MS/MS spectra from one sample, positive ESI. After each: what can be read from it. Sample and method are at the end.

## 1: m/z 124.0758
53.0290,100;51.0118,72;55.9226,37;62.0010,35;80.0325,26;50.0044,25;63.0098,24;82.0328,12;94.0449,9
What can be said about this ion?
Tentative composition C7H10NO+. Much of the strong signal is not assigned to this ion. RT 0.5 min.

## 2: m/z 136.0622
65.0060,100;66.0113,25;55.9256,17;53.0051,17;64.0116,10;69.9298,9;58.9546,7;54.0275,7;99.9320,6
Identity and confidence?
Tentative composition C5H6N5+. A better scan would help confirm this. Much of the strong signal is not assigned to this ion. RT 0.4 min.

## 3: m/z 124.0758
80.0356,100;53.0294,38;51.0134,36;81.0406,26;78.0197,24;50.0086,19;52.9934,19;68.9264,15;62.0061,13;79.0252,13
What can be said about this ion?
The ion is C7H10NO+. Much of the strong signal is not assigned to this ion. RT 0.5 min.

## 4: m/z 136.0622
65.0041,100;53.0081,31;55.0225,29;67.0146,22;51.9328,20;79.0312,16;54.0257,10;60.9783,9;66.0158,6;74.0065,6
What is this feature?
Tentative composition C5H6N5+. A better scan would help confirm this. Much of the strong signal is not assigned to this ion. RT 0.5 min.

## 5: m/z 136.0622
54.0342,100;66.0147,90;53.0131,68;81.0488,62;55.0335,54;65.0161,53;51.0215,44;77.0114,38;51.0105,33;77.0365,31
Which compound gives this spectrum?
Tentative composition C5H6N5+. Much of the strong signal is not assigned to this ion. RT 0.4 min.

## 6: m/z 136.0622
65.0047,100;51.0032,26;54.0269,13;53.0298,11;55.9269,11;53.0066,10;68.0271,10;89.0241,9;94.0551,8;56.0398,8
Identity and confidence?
Tentative composition C5H6N5+. A better scan would help confirm this. Much of the strong signal is not assigned to this ion. RT 0.4 min.

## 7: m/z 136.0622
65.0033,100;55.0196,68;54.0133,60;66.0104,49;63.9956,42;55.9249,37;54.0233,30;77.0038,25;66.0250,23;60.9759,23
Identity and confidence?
Tentative composition C5H6N5+. A better scan would help confirm this. Much of the strong signal is not assigned to this ion. RT 0.4 min.

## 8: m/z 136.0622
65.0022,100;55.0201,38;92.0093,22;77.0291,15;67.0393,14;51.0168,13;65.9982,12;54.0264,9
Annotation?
Tentative composition C5H6N5+. A better scan would help confirm this. Much of the strong signal is not assigned to this ion. RT 0.5 min.

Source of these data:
Organism or sample type: Antarctic bacteria
MS platform: Agilent QTOF
Study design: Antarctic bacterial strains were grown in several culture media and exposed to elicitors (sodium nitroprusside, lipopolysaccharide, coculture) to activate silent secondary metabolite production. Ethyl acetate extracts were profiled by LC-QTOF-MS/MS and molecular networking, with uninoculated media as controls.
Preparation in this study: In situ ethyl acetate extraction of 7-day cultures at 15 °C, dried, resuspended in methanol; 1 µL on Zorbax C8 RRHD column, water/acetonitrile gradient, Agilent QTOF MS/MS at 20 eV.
Medium: M2
Title: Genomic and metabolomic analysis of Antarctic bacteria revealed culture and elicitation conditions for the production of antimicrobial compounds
